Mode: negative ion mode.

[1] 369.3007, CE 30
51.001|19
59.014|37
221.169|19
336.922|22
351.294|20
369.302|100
Ion formula C22H41O4-; adduct and structure open. The spectrum may be mixed. Observed at 4.2 min.

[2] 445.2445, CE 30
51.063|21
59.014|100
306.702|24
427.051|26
Ion formula probably C22H37O9-. This scan alone may not settle the call. The spectrum may be mixed. Observed at 4.2 min.
Assigned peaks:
  59.014 C2H3O2-

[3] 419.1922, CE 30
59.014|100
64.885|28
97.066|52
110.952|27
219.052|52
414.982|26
Ion formula probably C19H31O10-. This scan alone may not settle the call. The spectrum may be mixed. Observed at 4.2 min.
Assigned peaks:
  219.052 C8H11O7-
  97.066 C6H9O-
  59.014 C2H3O2-

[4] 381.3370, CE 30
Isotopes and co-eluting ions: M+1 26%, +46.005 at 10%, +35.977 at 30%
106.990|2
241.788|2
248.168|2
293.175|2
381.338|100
Ion formula C24H45O3-; adduct and structure open. This scan alone may not settle the call. Observed at 4.3 min.

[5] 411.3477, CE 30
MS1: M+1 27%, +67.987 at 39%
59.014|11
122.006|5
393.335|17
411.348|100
Ion formula C25H47O4-; adduct and structure open. Observed at 4.3 min.

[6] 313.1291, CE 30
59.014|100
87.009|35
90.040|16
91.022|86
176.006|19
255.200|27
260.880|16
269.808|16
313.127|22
Ion formula probably C15H21O7-. This scan alone may not settle the call. The spectrum may be mixed. Observed at 4.3 min.

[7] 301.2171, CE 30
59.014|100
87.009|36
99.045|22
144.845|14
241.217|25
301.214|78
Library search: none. No confident formula. The spectrum may be mixed. Observed at 4.3 min.

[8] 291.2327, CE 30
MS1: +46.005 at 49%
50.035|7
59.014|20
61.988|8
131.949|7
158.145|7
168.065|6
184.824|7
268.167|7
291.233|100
Ion formula C19H31O2-; adduct and structure open. This scan alone may not settle the call. Observed at 4.3 min.

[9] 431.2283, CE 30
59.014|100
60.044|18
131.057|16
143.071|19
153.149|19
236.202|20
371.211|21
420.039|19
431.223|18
Ion formula probably C21H35O9-. This scan alone may not settle the call. The spectrum may be mixed. Observed at 4.3 min.
Assigned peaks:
  143.071 C7H11O3-
  59.014 C2H3O2-

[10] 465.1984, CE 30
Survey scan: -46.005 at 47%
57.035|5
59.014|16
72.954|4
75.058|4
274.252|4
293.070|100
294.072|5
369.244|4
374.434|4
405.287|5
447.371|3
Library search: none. Ranked ion formulas (unconfirmed): C24H34ClN2O3S- (56% of fragment height). Observed at 4.3 min.

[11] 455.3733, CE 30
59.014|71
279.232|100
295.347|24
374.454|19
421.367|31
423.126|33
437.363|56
Ion formula probably C27H51O5-. The spectrum may be mixed. Observed at 4.3 min.
Assigned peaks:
  437.363 C27H49O4- (loss of H2O)
  279.232 C18H31O2- (loss of C9H20O3)
  59.014 C2H3O2-

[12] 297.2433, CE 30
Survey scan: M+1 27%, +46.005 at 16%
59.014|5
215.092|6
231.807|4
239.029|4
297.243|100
Ion formula probably C18H33O3-. Observed at 4.3 min.

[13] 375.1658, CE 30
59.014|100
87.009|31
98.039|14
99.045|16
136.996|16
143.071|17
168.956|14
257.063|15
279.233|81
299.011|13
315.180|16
Ion formula C17H27O9-; adduct and structure open. Another ion of the same compound would help confirm this. The spectrum may be mixed. Observed at 4.3 min.

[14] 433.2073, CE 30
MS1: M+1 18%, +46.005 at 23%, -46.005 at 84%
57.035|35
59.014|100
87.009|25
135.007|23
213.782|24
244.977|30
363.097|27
Ion formula C20H33O10-; adduct and structure open. This scan alone may not settle the call. Observed at 4.3 min.
Assigned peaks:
  87.009 C3H3O3-
  59.014 C2H3O2-
  57.035 C3H5O-

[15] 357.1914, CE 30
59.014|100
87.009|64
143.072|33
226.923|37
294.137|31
Ion formula probably C18H29O7-. The spectrum may be mixed. Observed at 4.3 min.
Assigned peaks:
  87.009 C3H3O3-
  59.014 C2H3O2-

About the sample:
Source: Caenorhabditis elegans
Acquired on: Thermo Orbitrap ID-X Tribrid
Study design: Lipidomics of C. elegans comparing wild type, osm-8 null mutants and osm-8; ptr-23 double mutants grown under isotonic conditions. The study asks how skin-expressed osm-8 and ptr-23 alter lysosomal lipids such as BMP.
Medium: NGM plates with OP50, 51 mM NaCl
Material: whole worms (day 1 adults)
Genotype: wild type
Method: negative mode lipidomics, C18
Time: day 1 adult
Title: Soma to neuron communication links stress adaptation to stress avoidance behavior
